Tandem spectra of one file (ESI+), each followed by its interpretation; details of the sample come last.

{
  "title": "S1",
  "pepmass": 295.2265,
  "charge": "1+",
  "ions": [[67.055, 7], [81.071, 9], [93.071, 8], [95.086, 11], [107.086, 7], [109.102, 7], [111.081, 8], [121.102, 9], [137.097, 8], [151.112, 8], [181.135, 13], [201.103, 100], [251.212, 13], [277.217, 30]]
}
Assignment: Ion C18H31O3+, likely [M+H]+ of C18H30O3; structure open. Much of the strong signal is not assigned to this ion. RT 773 s.

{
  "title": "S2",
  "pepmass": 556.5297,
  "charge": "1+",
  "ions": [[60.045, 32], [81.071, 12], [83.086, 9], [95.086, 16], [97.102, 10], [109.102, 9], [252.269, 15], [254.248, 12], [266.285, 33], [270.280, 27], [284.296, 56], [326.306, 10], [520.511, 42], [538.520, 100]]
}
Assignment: Probably Cer 34:0;O3, C34H69NO4, as [M+H]+. Confidence 0.89. RT 774 s.
Peak assignments: 538.520 = C34H68NO3+ loss of H2O; 520.511 = C34H66NO2+ loss of 2 H2O; 326.306 = C20H40NO2+; 284.296 = C18H38NO+; 270.280 = C17H36NO+; 266.285 = C18H36N+; 254.248 = C16H32NO+; 252.269 = C17H34N+; 109.102 = C8H13+; 97.102 = C7H13+; 95.086 = C7H11+; 83.086 = C6H11+; 81.071 = C6H9+; 60.045 = C2H6NO+

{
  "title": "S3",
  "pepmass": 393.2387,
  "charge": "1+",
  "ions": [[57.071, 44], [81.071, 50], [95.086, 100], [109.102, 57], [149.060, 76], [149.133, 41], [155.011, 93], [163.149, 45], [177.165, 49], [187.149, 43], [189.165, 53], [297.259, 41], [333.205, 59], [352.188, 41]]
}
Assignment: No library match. No formula scored well. By mass alone: 163.149 C12H19+, 149.133 C11H17+, 109.102 C8H13+, 95.086 C7H11+. RT 774 s.

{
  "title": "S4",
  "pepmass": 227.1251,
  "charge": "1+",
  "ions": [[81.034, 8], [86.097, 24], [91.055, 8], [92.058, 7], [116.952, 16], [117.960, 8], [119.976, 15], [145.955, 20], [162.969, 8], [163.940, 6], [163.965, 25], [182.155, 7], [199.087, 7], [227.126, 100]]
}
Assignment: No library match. No formula scored well. RT 772 s.

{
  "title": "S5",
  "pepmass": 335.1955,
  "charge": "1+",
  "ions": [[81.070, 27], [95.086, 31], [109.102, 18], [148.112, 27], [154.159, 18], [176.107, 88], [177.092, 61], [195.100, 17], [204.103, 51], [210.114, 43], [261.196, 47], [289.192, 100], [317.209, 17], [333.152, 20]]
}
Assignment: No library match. Candidate ion formulas, none certain: C18H27N2O4+ 0.51. The first would be C18H26N2O4 as [M+H]+. If C18H27N2O4+: fragment formulas: 289.192 C17H25N2O2+, 261.196 C16H25N2O+, 210.114 C11H16NO3+, 204.103 C12H14NO2+, 177.092 C11H13O2+, 176.107 C11H14NO+, 154.159 C10H20N+, 148.112 C10H14N+, 109.102 C8H13+, 95.086 C7H11+, 81.070 C6H9+. Precursor loses CH2O2 to 289.192, C2H2O3 to 261.196. RT 772 s.

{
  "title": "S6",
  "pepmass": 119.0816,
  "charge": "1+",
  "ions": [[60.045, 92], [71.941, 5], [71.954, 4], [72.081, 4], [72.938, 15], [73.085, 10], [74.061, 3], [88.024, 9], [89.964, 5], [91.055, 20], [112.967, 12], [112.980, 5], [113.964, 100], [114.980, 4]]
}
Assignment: Best ion formula, uncertain: C4H11N2O2+. The call may need more than this one scan. Much of the strong signal is not assigned to this ion. RT 772 s.

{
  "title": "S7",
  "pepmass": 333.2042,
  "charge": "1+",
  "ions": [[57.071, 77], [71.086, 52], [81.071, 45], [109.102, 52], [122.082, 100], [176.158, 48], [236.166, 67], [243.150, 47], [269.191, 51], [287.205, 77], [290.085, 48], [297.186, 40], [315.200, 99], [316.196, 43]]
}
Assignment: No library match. No formula scored well. By mass alone: 122.082 C4H12NO3+, 109.102 C8H13+. RT 773 s.

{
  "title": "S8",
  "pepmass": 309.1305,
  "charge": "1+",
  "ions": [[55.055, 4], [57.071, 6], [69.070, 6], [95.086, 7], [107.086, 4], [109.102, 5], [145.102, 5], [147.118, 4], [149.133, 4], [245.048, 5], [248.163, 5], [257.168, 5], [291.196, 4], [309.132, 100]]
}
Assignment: Best ion formula, uncertain: C14H22NaO6+. Confidence 0.50. RT 774 s.
Peak assignments: 309.132 = C14H22NaO6+ (precursor); 149.133 = C11H17+ loss of C3H5NaO6; 147.118 = C11H15+ loss of C3H7NaO6; 145.102 = C11H13+ loss of C3H9NaO6; 109.102 = C8H13+; 107.086 = C8H11+; 95.086 = C7H11+; 69.070 = C5H9+; 57.071 = C4H9+; 55.055 = C4H7+

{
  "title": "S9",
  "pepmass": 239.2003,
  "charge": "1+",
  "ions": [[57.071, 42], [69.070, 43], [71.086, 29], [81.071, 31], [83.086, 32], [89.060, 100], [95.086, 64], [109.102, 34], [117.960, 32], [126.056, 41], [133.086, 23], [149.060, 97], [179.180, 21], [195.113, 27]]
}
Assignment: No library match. No formula scored well. Precursor loses C2H4O2 to 179.180. By mass alone: 109.102 C8H13+, 95.086 C7H11+, 89.060 C4H9O2+, 83.086 C6H11+, 81.071 C6H9+, 71.086 C5H11+, 69.070 C5H9+. Often a marker: 89.060 (polyethylene glycol unit); isomers are possible. RT 771 s.

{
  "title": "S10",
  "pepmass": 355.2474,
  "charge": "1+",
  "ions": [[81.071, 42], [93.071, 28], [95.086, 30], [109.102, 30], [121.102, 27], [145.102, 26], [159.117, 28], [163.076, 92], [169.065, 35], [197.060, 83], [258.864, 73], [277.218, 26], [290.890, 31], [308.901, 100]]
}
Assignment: Ion C20H35O5+, likely [M+H]+ of C20H34O5; structure open. Confidence 0.72. RT 771 s.
Peak assignments: 277.218 = C18H29O2+ loss of C2H6O3; 169.065 = C12H9O+ loss of C8H26O4; 163.076 = C10H11O2+ loss of C10H24O3; 159.117 = C12H15+ loss of C8H20O5; 145.102 = C11H13+; 121.102 = C9H13+; 109.102 = C8H13+; 95.086 = C7H11+; 93.071 = C7H9+; 81.071 = C6H9+
Candidates for C20H34O5 [M+H]+, with the chance of each: CC1CCC2(CO)C(C(=O)O)=CCCC2C1(C)CCC(CO)CCO: 7%; alprostadil, CCCCCC(O)C=CC1C(O)CC(=O)C1CCCCCCC(=O)O: 4%; something else: 89%

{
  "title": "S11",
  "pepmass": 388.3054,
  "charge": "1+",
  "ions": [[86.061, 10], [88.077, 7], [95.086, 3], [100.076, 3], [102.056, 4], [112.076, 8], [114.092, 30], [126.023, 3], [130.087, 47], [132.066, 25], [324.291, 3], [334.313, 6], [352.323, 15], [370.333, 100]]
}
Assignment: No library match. No formula scored well. By mass alone: 132.066 C5H10NO3+, 130.087 C6H12NO2+, 114.092 C6H12NO+, 112.076 C6H10NO+, 88.077 C4H10NO+, 86.061 C4H8NO+. RT 775 s.

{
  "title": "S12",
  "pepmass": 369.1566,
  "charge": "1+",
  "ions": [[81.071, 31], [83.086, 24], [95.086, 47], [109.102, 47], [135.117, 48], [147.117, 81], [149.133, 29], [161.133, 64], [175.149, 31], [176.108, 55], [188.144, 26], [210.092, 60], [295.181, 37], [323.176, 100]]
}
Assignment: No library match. No formula scored well. By mass alone: 161.133 C12H17+, 149.133 C11H17+, 147.117 C11H15+, 135.117 C10H15+, 109.102 C8H13+, 95.086 C7H11+, 83.086 C6H11+, 81.071 C6H9+. RT 774 s.

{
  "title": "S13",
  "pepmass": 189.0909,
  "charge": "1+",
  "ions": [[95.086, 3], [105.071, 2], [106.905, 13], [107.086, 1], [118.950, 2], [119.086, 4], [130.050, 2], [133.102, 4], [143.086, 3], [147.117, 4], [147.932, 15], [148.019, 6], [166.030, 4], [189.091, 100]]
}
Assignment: Best ion formula, uncertain: C12H13O2+. The call may need more than this one scan. RT 774 s.

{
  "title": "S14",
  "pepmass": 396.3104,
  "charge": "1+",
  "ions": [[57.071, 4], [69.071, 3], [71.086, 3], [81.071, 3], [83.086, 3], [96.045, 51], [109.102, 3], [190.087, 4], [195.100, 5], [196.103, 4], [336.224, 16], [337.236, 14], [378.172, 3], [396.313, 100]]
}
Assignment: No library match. No formula scored well. By mass alone: 109.102 C8H13+, 96.045 C5H6NO+, 83.086 C6H11+, 81.071 C6H9+. RT 775 s.

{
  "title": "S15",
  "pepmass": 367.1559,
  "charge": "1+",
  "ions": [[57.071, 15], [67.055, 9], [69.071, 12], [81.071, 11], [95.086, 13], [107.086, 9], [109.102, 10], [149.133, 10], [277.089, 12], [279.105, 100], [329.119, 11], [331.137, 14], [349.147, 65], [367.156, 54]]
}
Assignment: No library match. Candidate ion formulas, none certain: C20H20FN4O2+ 0.71. The first would be C20H19FN4O2 as [M+H]+. If C20H20FN4O2+: fragment formulas: 349.147 C20H18FN4O+, 331.137 C20H16FN4+, 279.105 C16H12FN4+, 277.089 C16H10FN4+, 109.102 C8H13+, 107.086 C8H11+, 95.086 C7H11+, 81.071 C6H9+, 69.071 C5H9+, 67.055 C5H7+, 57.071 C4H9+. Precursor loses H2O to 349.147, 2 H2O to 331.137. RT 774 s.

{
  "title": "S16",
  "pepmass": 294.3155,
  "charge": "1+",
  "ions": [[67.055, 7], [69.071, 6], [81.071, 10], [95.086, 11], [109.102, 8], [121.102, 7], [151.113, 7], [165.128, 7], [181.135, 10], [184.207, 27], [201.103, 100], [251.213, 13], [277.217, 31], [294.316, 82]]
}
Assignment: Best ion formula, uncertain: C20H40N+. This ion alone may not settle the call. RT 772 s.

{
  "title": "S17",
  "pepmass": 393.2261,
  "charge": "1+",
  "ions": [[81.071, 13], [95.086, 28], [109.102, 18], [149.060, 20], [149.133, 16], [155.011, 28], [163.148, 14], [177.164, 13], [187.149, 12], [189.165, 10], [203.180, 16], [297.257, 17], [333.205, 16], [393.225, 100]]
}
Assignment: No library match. No formula scored well. By mass alone: 163.148 C12H19+, 149.133 C11H17+, 109.102 C8H13+, 95.086 C7H11+, 81.071 C6H9+. RT 774 s.

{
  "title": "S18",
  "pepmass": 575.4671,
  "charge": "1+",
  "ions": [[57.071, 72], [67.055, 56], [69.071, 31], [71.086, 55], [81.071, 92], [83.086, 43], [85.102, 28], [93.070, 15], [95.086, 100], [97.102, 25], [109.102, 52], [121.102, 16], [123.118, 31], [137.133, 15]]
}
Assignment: Best ion formula, uncertain: C36H63O5+. RT 772 s.
Peak assignments: 137.133 = C10H17+; 123.118 = C9H15+; 121.102 = C9H13+; 109.102 = C8H13+; 97.102 = C7H13+; 95.086 = C7H11+; 93.070 = C7H9+; 85.102 = C6H13+; 83.086 = C6H11+; 81.071 = C6H9+; 71.086 = C5H11+; 69.071 = C5H9+; 67.055 = C5H7+; 57.071 = C4H9+

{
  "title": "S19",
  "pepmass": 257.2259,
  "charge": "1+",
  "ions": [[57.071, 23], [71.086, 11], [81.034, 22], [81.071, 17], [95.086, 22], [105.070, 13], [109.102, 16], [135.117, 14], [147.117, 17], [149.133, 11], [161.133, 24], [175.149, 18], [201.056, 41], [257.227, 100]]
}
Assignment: Best ion formula, uncertain: C19H29+. Confidence 0.66. RT 774 s.
Peak assignments: 257.227 = C19H29+ (precursor); 175.149 = C13H19+ loss of C6H10; 161.133 = C12H17+ loss of C7H12; 149.133 = C11H17+ loss of C8H12; 147.117 = C11H15+ loss of C8H14; 135.117 = C10H15+ loss of C9H14; 109.102 = C8H13+ loss of C11H16; 105.070 = C8H9+ loss of C11H20; 95.086 = C7H11+ loss of C12H18; 81.071 = C6H9+ loss of C13H20; 71.086 = C5H11+ loss of C14H18; 57.071 = C4H9+
Candidates for C19H30O [M+H-H2O]+, with the chance of each: Androstenol, CC12C=CCC1C1CCC3CC(O)CCC3(C)C1CC2: 9%; CC12CCCC=C1CCC1C2CCC2(C)C(O)CCC12: 3%; something else: 88%

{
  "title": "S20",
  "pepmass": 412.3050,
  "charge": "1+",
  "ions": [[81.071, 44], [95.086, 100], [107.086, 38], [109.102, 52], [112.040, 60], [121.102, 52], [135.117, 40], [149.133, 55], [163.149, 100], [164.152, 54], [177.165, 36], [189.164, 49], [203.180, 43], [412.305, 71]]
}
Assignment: Best ion formula, uncertain: C23H42NO5+. Confidence 0.54. RT 773 s.
Peak assignments: 412.305 = C23H42NO5+ (precursor); 203.180 = C15H23+; 189.164 = C14H21+; 177.165 = C13H21+; 163.149 = C12H19+; 149.133 = C11H17+; 135.117 = C10H15+; 121.102 = C9H13+; 112.040 = C5H6NO2+; 109.102 = C8H13+; 107.086 = C8H11+; 95.086 = C7H11+; 81.071 = C6H9+

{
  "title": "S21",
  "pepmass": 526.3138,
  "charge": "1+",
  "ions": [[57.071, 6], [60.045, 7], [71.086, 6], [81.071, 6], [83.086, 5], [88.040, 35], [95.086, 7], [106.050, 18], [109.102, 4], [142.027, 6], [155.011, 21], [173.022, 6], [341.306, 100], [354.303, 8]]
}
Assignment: A weak lead: LPS 18:0, C24H48NO9P, [M+H]+. Confidence 0.68. RT 773 s.
Peak assignments: 354.303 = C21H40NO3+ loss of C3H9O6P; 341.306 = C21H41O3+ loss of C3H8NO6P; 173.022 = C3H10O6P+; 155.011 = C3H8O5P+; 142.027 = C2H9NO4P+; 109.102 = C8H13+; 106.050 = C3H8NO3+; 95.086 = C7H11+; 88.040 = C3H6NO2+; 83.086 = C6H11+; 81.071 = C6H9+; 71.086 = C5H11+; 60.045 = C2H6NO+; 57.071 = C4H9+

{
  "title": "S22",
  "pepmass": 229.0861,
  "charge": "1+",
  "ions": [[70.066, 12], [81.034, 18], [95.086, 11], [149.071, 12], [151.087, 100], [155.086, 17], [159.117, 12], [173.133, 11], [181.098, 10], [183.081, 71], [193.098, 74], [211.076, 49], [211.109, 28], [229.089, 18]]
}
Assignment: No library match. No formula scored well. Precursor loses H2O to 211.076, CH2O2 to 183.081, C2H2O3 to 155.086. By mass alone: 155.086 C12H11+, 151.087 C8H11N2O+, 81.034 C5H5O+, 70.066 C4H8N+. RT 771 s.

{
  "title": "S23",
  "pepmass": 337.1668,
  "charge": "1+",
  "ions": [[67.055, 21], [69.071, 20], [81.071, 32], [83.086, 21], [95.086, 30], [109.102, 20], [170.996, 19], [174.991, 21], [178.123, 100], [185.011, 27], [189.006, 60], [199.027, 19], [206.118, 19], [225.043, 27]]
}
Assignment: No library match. No formula scored well. By mass alone: 109.102 C8H13+, 95.086 C7H11+, 83.086 C6H11+, 81.071 C6H9+, 67.055 C5H7+. RT 774 s.

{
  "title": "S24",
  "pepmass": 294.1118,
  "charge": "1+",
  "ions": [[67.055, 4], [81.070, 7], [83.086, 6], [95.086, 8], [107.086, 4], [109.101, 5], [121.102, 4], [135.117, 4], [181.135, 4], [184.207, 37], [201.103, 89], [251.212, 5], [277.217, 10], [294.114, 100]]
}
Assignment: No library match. No formula scored well. By mass alone: 109.101 C8H13+, 83.086 C6H11+, 81.070 C6H9+. RT 771 s.

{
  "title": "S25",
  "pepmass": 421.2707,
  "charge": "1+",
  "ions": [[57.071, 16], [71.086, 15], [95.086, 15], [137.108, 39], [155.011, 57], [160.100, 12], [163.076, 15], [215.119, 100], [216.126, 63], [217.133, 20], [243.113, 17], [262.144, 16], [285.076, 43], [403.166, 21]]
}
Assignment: Best ion formula, uncertain: C21H42O6P+. This scan alone may not settle the call. RT 773 s.

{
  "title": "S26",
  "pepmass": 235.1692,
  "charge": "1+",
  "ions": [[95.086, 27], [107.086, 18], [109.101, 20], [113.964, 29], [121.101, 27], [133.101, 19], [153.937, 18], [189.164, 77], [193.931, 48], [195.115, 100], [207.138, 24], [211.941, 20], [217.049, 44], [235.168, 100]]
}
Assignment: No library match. No formula scored well. Precursor loses C2H4 to 207.138, CH2O2 to 189.164. By mass alone: 133.101 C10H13+, 121.101 C9H13+, 109.101 C8H13+, 107.086 C8H11+, 95.086 C7H11+. RT 773 s.

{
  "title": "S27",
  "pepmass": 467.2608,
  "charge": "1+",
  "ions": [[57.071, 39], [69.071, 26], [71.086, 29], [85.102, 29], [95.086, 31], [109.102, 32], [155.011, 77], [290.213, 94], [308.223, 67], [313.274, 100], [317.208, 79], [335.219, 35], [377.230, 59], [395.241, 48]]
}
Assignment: Best ion formula, uncertain: C23H40NaO8+. Confidence 0.56. RT 774 s.
Peak assignments: 395.241 = C20H36NaO6+ loss of C3H4O2; 313.274 = C19H37O3+ loss of C4H3NaO5; 109.102 = C8H13+; 95.086 = C7H11+; 85.102 = C6H13+; 71.086 = C5H11+; 69.071 = C5H9+; 57.071 = C4H9+

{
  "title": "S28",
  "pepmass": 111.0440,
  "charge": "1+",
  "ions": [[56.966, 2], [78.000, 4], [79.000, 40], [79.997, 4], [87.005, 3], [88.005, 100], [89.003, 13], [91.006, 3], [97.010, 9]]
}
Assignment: Best ion formula, uncertain: C6H7O2+. The call may need more than this one scan. Much of the strong signal is not assigned to this ion. RT 773 s.

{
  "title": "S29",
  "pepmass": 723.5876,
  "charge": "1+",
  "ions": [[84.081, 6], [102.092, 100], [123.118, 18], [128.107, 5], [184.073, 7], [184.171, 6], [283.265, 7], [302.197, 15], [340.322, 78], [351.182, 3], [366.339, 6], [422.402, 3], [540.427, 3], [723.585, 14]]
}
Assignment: Ion C42H79N2O7+, likely [M+H]+ of C42H78N2O7; structure open. Confidence 0.76. RT 774 s.
Peak assignments: 723.585 = C42H79N2O7+ (precursor); 366.339 = C23H44NO2+; 340.322 = C21H42NO2+; 302.197 = C15H28NO5+; 283.265 = C18H35O2+; 184.171 = C11H22NO+; 128.107 = C7H14NO+; 123.118 = C9H15+; 102.092 = C5H12NO+; 84.081 = C5H10N+
Candidates for C42H78N2O7 [M+H]+, with the chance of each: CCCCCCCCCCCCCCCC(=O)OCCN1C(C)(C)CC(OC(=O)CCC(=O)OC2CC(C)(C)N(CCO)C(C)(C)C2)CC1(C)C (in silico): 19%; something else: 81%

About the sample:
Source given for the study: cereal vinegar sediment (food)
Acquired on: Q Exactive HF-X
Study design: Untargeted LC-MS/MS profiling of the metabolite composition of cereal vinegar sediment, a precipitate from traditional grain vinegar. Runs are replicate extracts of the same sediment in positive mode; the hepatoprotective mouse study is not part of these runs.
This injection: material: cereal vinegar sediment; extract: 80% methanol; method: positive mode, HSS T3, Q Exactive HF-X
Dataset: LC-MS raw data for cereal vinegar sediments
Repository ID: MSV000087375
